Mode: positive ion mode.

Spectrum(Title=1, ParentMz=446.2608, msms=[(333.178, 122, "C13H25N4O6+"), (316.169, 142), (315.167, 593, "C13H23N4O5+"), (297.155, 241, "C13H21N4O4+"), (287.172, 168, "C12H23N4O4+"), (269.159, 200), (258.145, 315, "C11H20N3O4+"), (228.135, 307, "C10H18N3O3+"), (219.135, 768, "C9H19N2O4+"), (203.102, 180, "C8H15N2O4+"), (202.083, 356, "C7H12N3O4+"), (201.124, 524, "C9H17N2O3+"), (183.112, 120, "C9H15N2O2+"), (174.087, 177, "C6H12N3O3+"), (173.128, 585, "C8H17N2O2+"), (171.113, 661, "C8H15N2O2+"), (155.119, 167, "C8H15N2O+"), (145.061, 227, "C5H9N2O3+"), (143.119, 144, "C7H15N2O+"), (136.075, 451, "C8H10NO+"), (132.102, 603, "C6H14NO2+"), (86.097, 1000, "C5H12N+")])
Annotation: Best ion formula, uncertain: C19H36N5O7+. Eluted at 3.0 min.

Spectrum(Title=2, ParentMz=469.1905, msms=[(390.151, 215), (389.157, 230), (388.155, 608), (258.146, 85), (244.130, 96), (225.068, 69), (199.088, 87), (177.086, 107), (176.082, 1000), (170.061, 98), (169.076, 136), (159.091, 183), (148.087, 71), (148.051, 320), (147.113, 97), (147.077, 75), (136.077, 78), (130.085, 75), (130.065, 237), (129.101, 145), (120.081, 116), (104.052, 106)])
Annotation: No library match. Candidate ion formulas, none certain: C24H29N4O4S+, score 0.09. Fragments with one fitting formula: 159.091 C10H11N2+, 130.065 C9H8N+, 120.081 C8H10N+. Possible markers: 159.091 (tryptophan immonium), 130.065 (indole methylene). Eluted at 3.3 min.

Spectrum(Title=3, ParentMz=328.2233, msms=[(310.166, 175), (292.074, 65), (267.091, 47), (266.092, 251), (239.083, 50), (230.158, 101), (229.155, 1000, "C11H21N2O3+"), (225.066, 59), (216.142, 53), (215.140, 625, "C10H19N2O3+"), (197.129, 51, "C10H17N2O2+"), (183.150, 112, "C10H19N2O+"), (175.120, 45), (169.133, 76, "C9H17N2O+"), (136.120, 59), (135.117, 596, "C10H15+"), (129.103, 89, "C6H13N2O+"), (110.072, 60), (86.096, 132, "C5H12N+"), (84.082, 86, "C5H10N+"), (72.082, 76, "C4H10N+"), (70.066, 316, "C4H8N+")])
Annotation: Tentatively CCC(C)C(NC(=O)C1CCCN1C(=O)C(N)C(C)C)C(=O)O or a related isomer (C16H29N3O4, [M+H]+). Eluted at 3.0 min.
Ranked candidates for C16H29N3O4 [M+H]+: CCC(C)C(NC(=O)C1CCCN1C(=O)C(N)C(C)C)C(=O)O (32%); Diprotin B, CC(C)CC(NC(=O)C1CCCN1C(=O)C(N)C(C)C)C(=O)O (21%); Ile-Pro-Val, CCC(C)C(N)C(=O)N1CCCC1C(=O)NC(C(=O)O)C(C)C (4%); none of these (43%)

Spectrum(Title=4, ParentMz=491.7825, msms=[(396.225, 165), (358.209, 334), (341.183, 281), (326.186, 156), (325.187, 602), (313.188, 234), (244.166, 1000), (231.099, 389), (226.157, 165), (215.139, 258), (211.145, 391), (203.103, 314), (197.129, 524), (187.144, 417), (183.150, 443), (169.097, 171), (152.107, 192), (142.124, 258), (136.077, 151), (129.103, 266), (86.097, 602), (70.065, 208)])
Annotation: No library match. No formula scored well. Fragments with one fitting formula: 136.077 C8H10NO+, 129.103 C6H13N2O+, 86.097 C5H12N+, 70.065 C4H8N+. Possible markers: 136.077 (tyrosine immonium), 86.097 (leucine or isoleucine immonium), 70.065 (proline immonium). Eluted at 3.3 min.

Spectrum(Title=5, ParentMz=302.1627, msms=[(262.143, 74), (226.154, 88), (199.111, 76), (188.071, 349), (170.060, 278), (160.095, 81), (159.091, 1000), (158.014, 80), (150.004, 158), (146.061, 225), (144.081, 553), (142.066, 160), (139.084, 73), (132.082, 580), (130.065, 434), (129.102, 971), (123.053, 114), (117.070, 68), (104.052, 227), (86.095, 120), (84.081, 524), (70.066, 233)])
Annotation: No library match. No formula scored well. Fragments with one fitting formula: 159.091 C10H11N2+, 144.081 C10H10N+, 142.066 C10H8N+, 132.082 C9H10N+, 130.065 C9H8N+, 117.070 C9H9+, 84.081 C5H10N+, 70.066 C4H8N+. Possible markers: 159.091 (tryptophan immonium), 130.065 (indole methylene), 84.081 (lysine or pipecolate immonium). Eluted at 3.0 min.

Spectrum(Title=6, ParentMz=440.2501, msms=[(426.235, 204, "C19H32N5O6+"), (400.220, 124, "C17H30N5O6+"), (329.181, 151, "C14H25N4O5+"), (311.172, 115, "C14H23N4O4+"), (298.141, 369, "C13H20N3O5+"), (279.136, 128, "C14H19N2O4+"), (240.135, 392, "C11H18N3O3+"), (215.138, 596, "C10H19N2O3+"), (201.086, 116), (182.129, 157, "C9H16N3O+"), (170.043, 159, "C5H6N4O3+•"), (169.097, 910, "C8H13N2O2+"), (167.092, 119), (141.103, 1000, "C7H13N2O+"), (136.076, 163, "C8H10NO+"), (130.104, 216), (129.103, 515, "C6H13N2O+"), (120.083, 114), (110.072, 228, "C5H8N3+"), (86.097, 223, "C5H12N+"), (84.082, 275), (70.066, 532, "C4H8N+")])
Annotation: Best ion formula, uncertain: C20H34N5O6+. This spectrum alone may not be enough to confirm it. Eluted at 3.0 min.
Ranked candidates for C20H33N5O6 [M+H]+: CC(NC(=O)C1CCCN1C(=O)CNC(=O)C(NC(=O)C1CCCN1)C(C)C)C(=O)O (in silico) (10%); none of these (90%)

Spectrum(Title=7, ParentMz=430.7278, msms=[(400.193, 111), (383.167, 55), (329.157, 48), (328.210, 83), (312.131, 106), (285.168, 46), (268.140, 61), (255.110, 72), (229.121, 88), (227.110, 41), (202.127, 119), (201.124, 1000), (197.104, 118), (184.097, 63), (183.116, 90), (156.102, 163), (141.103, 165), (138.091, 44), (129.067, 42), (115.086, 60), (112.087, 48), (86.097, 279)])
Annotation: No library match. No formula scored well. Fragments with one fitting formula: 141.103 C7H13N2O+, 115.086 C5H11N2O+, 86.097 C5H12N+. Possible markers: 86.097 (leucine or isoleucine immonium). Eluted at 3.3 min.

Spectrum(Title=8, ParentMz=315.2029, msms=[(304.163, 340), (287.136, 411), (274.189, 235), (256.176, 221), (243.133, 201), (241.130, 620, "C10H17N4O3+"), (239.151, 1000, "C11H19N4O2+"), (226.118, 175, "C10H16N3O3+"), (197.130, 505, "C10H17N2O2+"), (185.104, 358, "C7H13N4O2+"), (175.119, 157, "C6H15N4O2+"), (140.080, 163), (132.103, 167), (129.103, 306, "C6H13N2O+"), (120.080, 231, "C8H10N+"), (115.086, 302, "C5H11N2O+"), (112.087, 433, "C5H10N3+"), (110.071, 149, "C5H8N3+"), (86.097, 798, "C5H12N+"), (84.081, 261, "C5H10N+"), (72.081, 185, "C4H10N+"), (70.066, 177, "C4H8N+")])
Annotation: Best ion formula, uncertain: C14H27N4O4+. Eluted at 3.1 min.
Ranked candidates for C14H26N4O4 [M+H]+: prolylalanyllysine, CC(NC(=O)C1CCCN1)C(=O)NC(CCCCN)C(=O)O (22%); Pro-Lys-Ala, CC(NC(=O)C(CCCCN)NC(=O)C1CCCN1)C(=O)O (5%); none of these (73%)

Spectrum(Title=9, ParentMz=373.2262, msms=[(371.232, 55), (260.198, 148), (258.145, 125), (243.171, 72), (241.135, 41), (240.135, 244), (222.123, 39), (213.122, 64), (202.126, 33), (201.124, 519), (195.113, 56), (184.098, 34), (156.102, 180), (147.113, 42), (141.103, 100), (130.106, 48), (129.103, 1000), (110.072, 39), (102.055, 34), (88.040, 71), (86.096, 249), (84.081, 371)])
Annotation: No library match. No formula scored well. Fragments with one fitting formula: 141.103 C7H13N2O+, 88.040 C3H6NO2+, 86.096 C5H12N+, 84.081 C5H10N+. Possible markers: 86.096 (leucine or isoleucine immonium), 84.081 (lysine or pipecolate immonium). Eluted at 2.9 min.

Spectrum(Title=10, ParentMz=368.1934, msms=[(322.189, 119, "C15H24N5O3+"), (305.161, 240, "C15H21N4O3+"), (304.159, 115), (284.086, 103), (269.126, 103, "C11H17N4O4+"), (226.084, 221), (175.119, 193, "C6H15N4O2+"), (172.072, 361, "C6H10N3O3+"), (166.087, 118, "C9H12NO2+"), (158.094, 121), (155.045, 292, "C6H7N2O3+"), (136.077, 139, "C8H10NO+"), (129.102, 189, "C6H13N2O+"), (127.051, 236, "C5H7N2O2+"), (120.081, 409, "C8H10N+"), (115.085, 147), (112.087, 194, "C5H10N3+"), (110.071, 147, "C5H8N3+"), (102.055, 203, "C4H8NO2+"), (86.097, 1000, "C5H12N+"), (84.045, 130, "C4H6NO+"), (70.066, 173)])
Annotation: Best ion formula, uncertain: C16H26N5O5+. This spectrum alone may not be enough to confirm it. Eluted at 3.1 min.

Spectrum(Title=11, ParentMz=364.2211, msms=[(317.155, 239), (300.155, 279), (284.124, 784), (221.127, 152, "C12H17N2O2+"), (218.151, 359, "C9H20N3O3+"), (215.140, 183, "C10H19N2O3+"), (197.129, 184, "C10H17N2O2+"), (187.071, 259, "C7H11N2O4+"), (155.081, 854, "C7H11N2O2+"), (147.113, 375, "C6H15N2O2+"), (136.076, 292, "C8H10NO+"), (130.087, 364, "C6H12NO2+"), (129.102, 644, "C6H13N2O+"), (127.087, 284, "C6H11N2O+"), (120.081, 377, "C8H10N+"), (110.072, 164), (102.055, 170, "C4H8NO2+"), (86.097, 1000, "C5H12N+"), (84.081, 320, "C5H10N+"), (84.045, 171, "C4H6NO+"), (72.082, 146, "C4H10N+"), (70.065, 555, "C4H8N+")])
Annotation: Best ion formula, uncertain: C19H30N3O4+. Eluted at 3.2 min.

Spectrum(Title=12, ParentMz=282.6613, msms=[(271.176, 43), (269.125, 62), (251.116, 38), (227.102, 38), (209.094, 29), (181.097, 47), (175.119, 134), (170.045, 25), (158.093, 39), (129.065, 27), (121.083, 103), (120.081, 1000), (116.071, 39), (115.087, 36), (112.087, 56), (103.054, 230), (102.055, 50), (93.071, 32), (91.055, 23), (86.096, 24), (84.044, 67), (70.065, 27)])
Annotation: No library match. No formula scored well. Eluted at 3.1 min.

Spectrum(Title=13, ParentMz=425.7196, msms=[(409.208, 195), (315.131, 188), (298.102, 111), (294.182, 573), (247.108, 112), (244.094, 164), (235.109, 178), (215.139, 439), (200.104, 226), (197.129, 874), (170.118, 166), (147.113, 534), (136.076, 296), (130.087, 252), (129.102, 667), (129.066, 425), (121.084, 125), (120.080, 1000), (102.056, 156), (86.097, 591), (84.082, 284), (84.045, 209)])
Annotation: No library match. No formula scored well. Fragments with one fitting formula: 147.113 C6H15N2O2+, 130.087 C6H12NO2+, 129.066 C5H9N2O2+, 102.056 C4H8NO2+, 86.097 C5H12N+, 84.045 C4H6NO+. Possible markers: 86.097 (leucine or isoleucine immonium), 84.045 (glutamate or glutamine fragment). Eluted at 3.1 min.

Spectrum(Title=14, ParentMz=424.2085, msms=[(295.166, 39), (266.122, 50), (265.118, 353, "C13H17N2O4+"), (248.111, 40), (247.108, 307, "C13H15N2O3+"), (220.098, 87, "C12H14NO3+"), (219.113, 23), (202.087, 138, "C12H12NO2+"), (137.079, 98), (136.076, 1000, "C8H10NO+"), (132.103, 51, "C6H14NO2+"), (129.103, 24), (120.080, 31), (119.049, 49, "C8H7O+"), (102.055, 53, "C4H8NO2+"), (86.097, 67, "C5H12N+"), (84.045, 45, "C4H6NO+")])
Annotation: Tentatively Glu-Tyr-Leu, CC(C)CC(NC(=O)C(Cc1ccc(O)cc1)NC(=O)C(N)CCC(=O)O)C(=O)O or a related isomer (C20H29N3O7, [M+H]+). Likely class: Polypeptides. Eluted at 3.2 min.
Ranked candidates for C20H29N3O7 [M+H]+: Glu-Tyr-Ile, CCC(C)C(NC(=O)C(Cc1ccc(O)cc1)NC(=O)C(N)CCC(=O)O)C(=O)O (6%); Glu-Tyr-Leu, CC(C)CC(NC(=O)C(Cc1ccc(O)cc1)NC(=O)C(N)CCC(=O)O)C(=O)O (5%); none of these (89%)

Spectrum(Title=15, ParentMz=303.0955, msms=[(303.095, 143, "precursor"), (226.153, 105), (226.118, 68), (189.074, 121), (188.071, 1000, "C11H10NO2+"), (170.061, 179, "C11H8NO+"), (160.096, 137), (159.092, 738, "C10H11N2+"), (150.004, 597, "C4H3N2NaO3+•"), (146.060, 350, "C9H8NO+"), (144.080, 312, "C10H10N+"), (142.066, 73, "C10H8N+"), (132.081, 327, "C9H10N+"), (130.066, 551, "C9H8N+"), (129.102, 655, "C6H13N2O+"), (123.054, 72, "C4H8N2NaO+"), (92.983, 66), (86.096, 118, "C5H12N+"), (84.080, 330, "C5H10N+"), (84.044, 92, "C4H6NO+"), (72.081, 67, "C4H10N+"), (70.065, 94, "C4H8N+")])
Annotation: Ion C13H16N2NaO5+, likely [M+Na]+ of C13H16N2O5; structure open. This ion alone may not settle the call. Eluted at 2.9 min.

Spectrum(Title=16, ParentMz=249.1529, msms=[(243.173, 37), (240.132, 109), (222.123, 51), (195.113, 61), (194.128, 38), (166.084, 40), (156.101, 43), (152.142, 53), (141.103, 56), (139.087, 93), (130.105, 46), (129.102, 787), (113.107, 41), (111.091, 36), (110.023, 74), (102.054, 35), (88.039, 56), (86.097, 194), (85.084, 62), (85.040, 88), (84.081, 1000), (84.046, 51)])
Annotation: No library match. No formula scored well. Eluted at 2.9 min.

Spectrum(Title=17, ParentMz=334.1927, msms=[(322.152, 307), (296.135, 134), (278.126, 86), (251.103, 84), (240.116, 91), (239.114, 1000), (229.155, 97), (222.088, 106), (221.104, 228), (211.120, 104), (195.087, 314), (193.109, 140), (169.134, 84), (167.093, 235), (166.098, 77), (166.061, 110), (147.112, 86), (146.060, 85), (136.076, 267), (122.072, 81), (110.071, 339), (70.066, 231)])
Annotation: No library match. No formula scored well. Fragments with one fitting formula: 169.134 C9H17N2O+, 147.112 C6H15N2O2+, 70.066 C4H8N+. Possible markers: 70.066 (proline immonium). Eluted at 3.2 min.

Spectrum(Title=18, ParentMz=536.2391, msms=[(419.155, 85), (364.154, 162, "C14H26N3O6S+"), (267.119, 81), (259.113, 86), (247.075, 452), (233.114, 524, "C9H17N2O5+"), (219.081, 141), (215.140, 90, "C10H19N2O3+"), (203.087, 112), (201.123, 178, "C9H17N2O3+"), (198.075, 86, "C9H12NO4+"), (187.108, 142, "C8H15N2O3+"), (175.090, 104, "C7H15N2OS+"), (174.093, 91), (173.092, 1000, "C7H13N2O3+"), (145.097, 890, "C6H13N2O2+"), (136.075, 218, "C8H10NO+"), (129.101, 183, "C6H13N2O+"), (104.052, 369, "C4H10NS+"), (101.070, 82), (86.096, 85, "C5H12N+"), (84.080, 86, "C5H10N+")])
Annotation: Best ion formula, uncertain: C21H38N5O9S+. Eluted at 3.0 min.

Spectrum(Title=19, ParentMz=403.2552, msms=[(288.203, 95), (217.117, 179, "C9H17N2O4+"), (203.140, 165, "C9H19N2O3+"), (201.122, 161), (187.107, 89, "C8H15N2O3+"), (173.129, 813, "C8H17N2O2+"), (171.113, 185, "C8H15N2O2+"), (170.061, 168, "C11H8NO+"), (155.083, 92, "C7H11N2O2+"), (143.118, 770, "C7H15N2O+"), (136.075, 122, "C8H10NO+"), (132.083, 121), (130.063, 114), (129.102, 190, "C6H13N2O+"), (127.085, 104), (120.081, 318, "C8H10N+"), (110.073, 156), (87.099, 87), (86.097, 1000, "C5H12N+"), (84.082, 299, "C5H10N+"), (84.045, 153, "C4H6NO+"), (70.066, 221, "C4H8N+")])
Annotation: Ion C18H35N4O6+, likely [M+H]+ of C18H34N4O6; structure open. Eluted at 3.3 min.

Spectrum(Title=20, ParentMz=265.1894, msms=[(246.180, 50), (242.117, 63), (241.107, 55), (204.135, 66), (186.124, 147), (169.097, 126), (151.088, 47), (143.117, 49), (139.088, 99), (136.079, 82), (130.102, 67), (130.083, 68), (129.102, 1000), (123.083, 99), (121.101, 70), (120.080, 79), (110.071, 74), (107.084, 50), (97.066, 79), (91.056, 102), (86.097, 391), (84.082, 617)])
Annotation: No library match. Candidate ion formulas, none certain: C15H25N2O2+, score 0.08. Fragments with one fitting formula: 121.101 C9H13+, 120.080 C8H10N+, 86.097 C5H12N+, 84.082 C5H10N+. Possible markers: 86.097 (leucine or isoleucine immonium), 84.082 (lysine or pipecolate immonium). Eluted at 3.2 min.

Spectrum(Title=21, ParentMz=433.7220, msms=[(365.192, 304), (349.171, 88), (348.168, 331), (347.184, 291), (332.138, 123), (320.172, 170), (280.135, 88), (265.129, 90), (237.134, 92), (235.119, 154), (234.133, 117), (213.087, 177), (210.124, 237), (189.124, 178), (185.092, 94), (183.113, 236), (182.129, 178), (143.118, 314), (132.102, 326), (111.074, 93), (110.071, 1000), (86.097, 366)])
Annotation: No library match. No formula scored well. Fragments with one fitting formula: 132.102 C6H14NO2+, 86.097 C5H12N+. Possible markers: 86.097 (leucine or isoleucine immonium). Eluted at 3.0 min.

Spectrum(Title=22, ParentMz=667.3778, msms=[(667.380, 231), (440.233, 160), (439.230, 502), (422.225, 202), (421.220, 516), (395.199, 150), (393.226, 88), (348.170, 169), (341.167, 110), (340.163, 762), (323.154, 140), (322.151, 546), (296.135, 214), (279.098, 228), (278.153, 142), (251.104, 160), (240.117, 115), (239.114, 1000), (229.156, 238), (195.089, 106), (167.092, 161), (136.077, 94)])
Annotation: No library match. No formula scored well. Fragments with one fitting formula: 136.077 C8H10NO+. Eluted at 3.2 min.

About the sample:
Organism: Homo sapiens
Mass spectrometer: maXis
Material: feces (swab extract)
Extract: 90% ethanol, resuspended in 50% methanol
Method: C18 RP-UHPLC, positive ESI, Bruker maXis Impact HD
Title: feeding study
